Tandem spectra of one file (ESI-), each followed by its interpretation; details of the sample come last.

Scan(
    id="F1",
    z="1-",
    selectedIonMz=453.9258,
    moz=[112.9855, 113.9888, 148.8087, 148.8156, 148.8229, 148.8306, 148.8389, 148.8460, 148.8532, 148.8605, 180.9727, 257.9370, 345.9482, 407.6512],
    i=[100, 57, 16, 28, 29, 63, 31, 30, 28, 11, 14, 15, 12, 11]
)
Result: Reads as inorganic or metal-containing ion. (p = 0.80). RT = 401 s Energy setting: 30.

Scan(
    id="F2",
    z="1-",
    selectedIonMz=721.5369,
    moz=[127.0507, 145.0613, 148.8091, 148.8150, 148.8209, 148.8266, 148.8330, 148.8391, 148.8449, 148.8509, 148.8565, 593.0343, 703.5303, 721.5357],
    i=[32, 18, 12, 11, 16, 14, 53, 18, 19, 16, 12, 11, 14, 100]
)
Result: Unknown. RT = 403 s Energy setting: 30.

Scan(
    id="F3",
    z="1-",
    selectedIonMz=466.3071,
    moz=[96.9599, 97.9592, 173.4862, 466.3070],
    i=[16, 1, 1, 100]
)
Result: Ion C27H45O4S-, likely [M-H]- of C27H46O4S; structure open. The selected precursor is its M+1 isotope peak. (p = 0.74). RT = 404 s Energy setting: 30.

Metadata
Species: Helicoverpa armigera
MS platform: Thermo Fusion Tribrid Orbitrap
Preparation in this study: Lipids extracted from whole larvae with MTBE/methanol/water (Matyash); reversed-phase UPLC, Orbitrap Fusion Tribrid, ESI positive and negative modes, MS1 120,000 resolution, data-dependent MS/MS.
Sample: method: negative mode; treatment: artificial diet with rCanPI-7 protease inhibitor; material: whole larvae; time: early response (0.5-6 h); medium: artificial diet
Data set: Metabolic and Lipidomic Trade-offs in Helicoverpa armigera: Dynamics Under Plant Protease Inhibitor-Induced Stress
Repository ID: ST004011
